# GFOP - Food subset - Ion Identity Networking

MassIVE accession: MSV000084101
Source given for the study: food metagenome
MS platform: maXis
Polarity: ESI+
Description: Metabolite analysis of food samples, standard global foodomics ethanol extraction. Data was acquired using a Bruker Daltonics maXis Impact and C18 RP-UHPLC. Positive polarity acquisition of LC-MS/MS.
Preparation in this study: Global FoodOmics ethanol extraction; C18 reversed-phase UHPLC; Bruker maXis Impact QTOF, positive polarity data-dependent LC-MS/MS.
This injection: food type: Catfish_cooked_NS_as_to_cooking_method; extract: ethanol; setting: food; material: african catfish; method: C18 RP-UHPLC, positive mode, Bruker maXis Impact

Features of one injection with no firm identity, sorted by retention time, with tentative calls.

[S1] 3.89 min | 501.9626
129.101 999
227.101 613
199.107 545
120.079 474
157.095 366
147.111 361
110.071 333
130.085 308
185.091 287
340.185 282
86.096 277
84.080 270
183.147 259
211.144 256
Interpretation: By mass alone: 86.096 C5H12N+, 84.080 C5H10N+. Often a marker: 86.096 (leucine or isoleucine immonium), 84.080 (lysine or pipecolate immonium); isomers are possible.

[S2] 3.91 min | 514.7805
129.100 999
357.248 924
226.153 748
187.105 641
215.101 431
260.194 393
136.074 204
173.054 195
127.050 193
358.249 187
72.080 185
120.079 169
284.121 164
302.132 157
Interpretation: By mass alone: 173.054 C6H9N2O4+, 127.050 C5H7N2O2+, 72.080 C4H10N+.

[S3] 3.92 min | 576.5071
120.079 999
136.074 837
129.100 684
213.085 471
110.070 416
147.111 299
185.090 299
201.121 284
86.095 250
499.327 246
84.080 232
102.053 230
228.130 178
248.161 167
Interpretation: By mass alone: 147.111 C6H15N2O2+, 86.095 C5H12N+, 84.080 C5H10N+. Often a marker: 86.095 (leucine or isoleucine immonium), 84.080 (lysine or pipecolate immonium); isomers are possible.

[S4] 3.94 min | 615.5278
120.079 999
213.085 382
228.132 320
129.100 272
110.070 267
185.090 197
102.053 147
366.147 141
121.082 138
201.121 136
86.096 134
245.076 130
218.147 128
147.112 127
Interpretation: By mass alone: 147.112 C6H15N2O2+, 110.070 C5H8N3+, 86.096 C5H12N+. Often a marker: 110.070 (histidine immonium); isomers are possible.

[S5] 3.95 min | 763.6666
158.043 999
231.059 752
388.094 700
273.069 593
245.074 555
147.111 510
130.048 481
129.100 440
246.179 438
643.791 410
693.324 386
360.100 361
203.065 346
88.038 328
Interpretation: By mass alone: 88.038 C3H6NO2+.

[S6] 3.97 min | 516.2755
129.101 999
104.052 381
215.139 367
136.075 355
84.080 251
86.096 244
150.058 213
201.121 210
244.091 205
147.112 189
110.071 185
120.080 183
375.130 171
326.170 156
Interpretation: By mass alone: 110.071 C5H8N3+, 86.096 C5H12N+, 84.080 C5H10N+. Often a marker: 110.071 (histidine immonium), 86.096 (leucine or isoleucine immonium), 84.080 (lysine or pipecolate immonium); isomers are possible.

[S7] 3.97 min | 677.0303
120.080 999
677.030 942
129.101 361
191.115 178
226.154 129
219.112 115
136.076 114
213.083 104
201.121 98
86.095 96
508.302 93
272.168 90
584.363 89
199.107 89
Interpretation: No annotation.

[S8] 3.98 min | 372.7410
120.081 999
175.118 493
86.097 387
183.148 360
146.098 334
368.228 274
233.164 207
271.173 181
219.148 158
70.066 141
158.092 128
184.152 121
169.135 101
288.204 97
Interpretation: By mass alone: 86.097 C5H12N+. Often a marker: 86.097 (leucine or isoleucine immonium); isomers are possible.

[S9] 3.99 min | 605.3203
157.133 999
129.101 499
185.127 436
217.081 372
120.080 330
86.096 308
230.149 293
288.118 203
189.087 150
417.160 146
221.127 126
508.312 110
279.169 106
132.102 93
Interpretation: By mass alone: 132.102 C6H14NO2+, 86.096 C5H12N+. Often a marker: 86.096 (leucine or isoleucine immonium); isomers are possible.

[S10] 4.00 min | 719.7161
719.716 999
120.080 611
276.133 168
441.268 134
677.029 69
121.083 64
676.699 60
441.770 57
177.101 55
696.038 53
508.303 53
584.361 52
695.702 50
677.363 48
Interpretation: Unassigned.

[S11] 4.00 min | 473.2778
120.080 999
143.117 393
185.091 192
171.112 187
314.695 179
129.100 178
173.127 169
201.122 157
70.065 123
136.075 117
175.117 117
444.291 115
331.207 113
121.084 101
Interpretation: Ion formula probably C22H41N4O5S+. This spectrum alone may not be enough to confirm it.
Annotated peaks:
  70.065 = C4H8N+
  136.075 = C8H10NO+
  143.117 = C7H15N2O+
  171.112 = C8H15N2O2+
  173.127 = C8H17N2O2+
  175.117 = C6H15N4O2+
  185.091 = C8H13N2O3+
  201.122 = C9H17N2O3+

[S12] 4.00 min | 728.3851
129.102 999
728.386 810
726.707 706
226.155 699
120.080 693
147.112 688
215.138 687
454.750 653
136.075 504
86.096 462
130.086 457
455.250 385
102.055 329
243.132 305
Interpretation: By mass alone: 147.112 C6H15N2O2+, 102.055 C4H8NO2+, 86.096 C5H12N+. Often a marker: 86.096 (leucine or isoleucine immonium); isomers are possible.

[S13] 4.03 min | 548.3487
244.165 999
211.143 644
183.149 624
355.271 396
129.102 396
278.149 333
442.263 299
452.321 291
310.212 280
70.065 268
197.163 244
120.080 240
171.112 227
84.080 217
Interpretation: By mass alone: 84.080 C5H10N+, 70.065 C4H8N+. Often a marker: 84.080 (lysine or pipecolate immonium), 70.065 (proline immonium); isomers are possible.

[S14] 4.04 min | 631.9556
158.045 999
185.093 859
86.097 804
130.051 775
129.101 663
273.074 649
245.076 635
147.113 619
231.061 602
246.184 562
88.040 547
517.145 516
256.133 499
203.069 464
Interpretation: By mass alone: 88.040 C3H6NO2+, 86.097 C5H12N+. Often a marker: 86.097 (leucine or isoleucine immonium); isomers are possible.

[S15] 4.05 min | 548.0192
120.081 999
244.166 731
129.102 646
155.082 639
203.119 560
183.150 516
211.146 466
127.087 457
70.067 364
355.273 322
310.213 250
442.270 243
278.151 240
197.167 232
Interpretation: By mass alone: 127.087 C6H11N2O+.

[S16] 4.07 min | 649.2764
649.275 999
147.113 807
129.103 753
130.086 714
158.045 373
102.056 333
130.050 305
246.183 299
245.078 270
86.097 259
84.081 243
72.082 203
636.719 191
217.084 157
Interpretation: By mass alone: 130.086 C6H12NO2+, 130.050 C5H8NO3+, 86.097 C5H12N+, 84.081 C5H10N+. Often a marker: 86.097 (leucine or isoleucine immonium), 84.081 (lysine or pipecolate immonium); isomers are possible.

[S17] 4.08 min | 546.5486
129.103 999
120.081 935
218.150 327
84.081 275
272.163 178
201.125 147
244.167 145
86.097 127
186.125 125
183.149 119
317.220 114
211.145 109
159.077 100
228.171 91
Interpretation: By mass alone: 84.081 C5H10N+. Often a marker: 84.081 (lysine or pipecolate immonium); isomers are possible.

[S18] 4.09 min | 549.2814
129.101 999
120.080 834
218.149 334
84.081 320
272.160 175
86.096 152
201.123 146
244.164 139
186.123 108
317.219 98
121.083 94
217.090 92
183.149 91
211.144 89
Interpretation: By mass alone: 86.096 C5H12N+, 84.081 C5H10N+. Often a marker: 86.096 (leucine or isoleucine immonium), 84.081 (lysine or pipecolate immonium); isomers are possible.

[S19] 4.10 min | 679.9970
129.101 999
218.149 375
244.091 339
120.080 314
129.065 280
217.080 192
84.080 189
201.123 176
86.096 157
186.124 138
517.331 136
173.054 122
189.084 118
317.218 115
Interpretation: By mass alone: 173.054 C6H9N2O4+, 129.065 C5H9N2O2+, 86.096 C5H12N+, 84.080 C5H10N+. Often a marker: 86.096 (leucine or isoleucine immonium), 84.080 (lysine or pipecolate immonium); isomers are possible.

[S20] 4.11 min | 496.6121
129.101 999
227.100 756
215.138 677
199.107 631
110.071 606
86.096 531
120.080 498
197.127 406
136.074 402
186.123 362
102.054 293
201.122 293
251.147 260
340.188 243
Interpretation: By mass alone: 102.054 C4H8NO2+, 86.096 C5H12N+. Often a marker: 86.096 (leucine or isoleucine immonium); isomers are possible.

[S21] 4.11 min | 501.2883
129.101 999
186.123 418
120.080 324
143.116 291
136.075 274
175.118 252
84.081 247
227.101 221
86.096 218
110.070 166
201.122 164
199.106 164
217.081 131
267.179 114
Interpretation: By mass alone: 110.070 C5H8N3+, 86.096 C5H12N+, 84.081 C5H10N+. Often a marker: 110.070 (histidine immonium), 86.096 (leucine or isoleucine immonium), 84.081 (lysine or pipecolate immonium); isomers are possible.

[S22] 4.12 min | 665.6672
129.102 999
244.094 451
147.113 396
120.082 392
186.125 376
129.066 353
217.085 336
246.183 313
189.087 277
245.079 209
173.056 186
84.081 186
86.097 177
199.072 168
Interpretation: By mass alone: 86.097 C5H12N+, 84.081 C5H10N+. Often a marker: 86.097 (leucine or isoleucine immonium), 84.081 (lysine or pipecolate immonium); isomers are possible.

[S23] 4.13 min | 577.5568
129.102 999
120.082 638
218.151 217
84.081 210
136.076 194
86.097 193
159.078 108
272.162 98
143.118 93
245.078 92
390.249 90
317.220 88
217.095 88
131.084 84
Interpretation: By mass alone: 136.076 C8H10NO+, 86.097 C5H12N+, 84.081 C5H10N+. Often a marker: 136.076 (tyrosine immonium), 86.097 (leucine or isoleucine immonium), 84.081 (lysine or pipecolate immonium); isomers are possible.

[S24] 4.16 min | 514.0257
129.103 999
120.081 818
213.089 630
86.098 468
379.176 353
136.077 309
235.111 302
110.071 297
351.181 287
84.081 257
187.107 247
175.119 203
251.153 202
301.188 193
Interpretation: By mass alone: 84.081 C5H10N+. Often a marker: 84.081 (lysine or pipecolate immonium); isomers are possible.

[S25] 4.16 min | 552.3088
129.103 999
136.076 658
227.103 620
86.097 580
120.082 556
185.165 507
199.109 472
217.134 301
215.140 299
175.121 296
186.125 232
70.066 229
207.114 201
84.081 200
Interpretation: By mass alone: 84.081 C5H10N+. Often a marker: 84.081 (lysine or pipecolate immonium); isomers are possible.

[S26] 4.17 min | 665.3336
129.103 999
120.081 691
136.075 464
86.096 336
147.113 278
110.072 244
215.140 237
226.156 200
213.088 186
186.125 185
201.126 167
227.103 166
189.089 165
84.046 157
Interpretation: By mass alone: 86.096 C5H12N+. Often a marker: 86.096 (leucine or isoleucine immonium); isomers are possible.

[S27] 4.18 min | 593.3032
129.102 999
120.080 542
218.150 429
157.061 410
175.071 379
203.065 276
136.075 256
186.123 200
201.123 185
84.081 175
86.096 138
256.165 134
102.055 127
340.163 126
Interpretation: By mass alone: 102.055 C4H8NO2+, 86.096 C5H12N+, 84.081 C5H10N+. Often a marker: 84.081 (lysine or pipecolate immonium); isomers are possible.

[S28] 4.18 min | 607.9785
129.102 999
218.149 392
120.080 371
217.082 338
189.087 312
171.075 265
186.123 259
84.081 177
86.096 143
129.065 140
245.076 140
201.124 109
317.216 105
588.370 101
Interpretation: By mass alone: 171.075 C7H11N2O3+, 129.065 C5H9N2O2+, 86.096 C5H12N+, 84.081 C5H10N+. Often a marker: 84.081 (lysine or pipecolate immonium); isomers are possible.

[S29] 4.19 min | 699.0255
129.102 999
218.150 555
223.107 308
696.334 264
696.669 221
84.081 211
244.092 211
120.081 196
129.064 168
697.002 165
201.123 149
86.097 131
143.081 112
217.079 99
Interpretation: By mass alone: 86.097 C5H12N+, 84.081 C5H10N+. Often a marker: 84.081 (lysine or pipecolate immonium); isomers are possible.
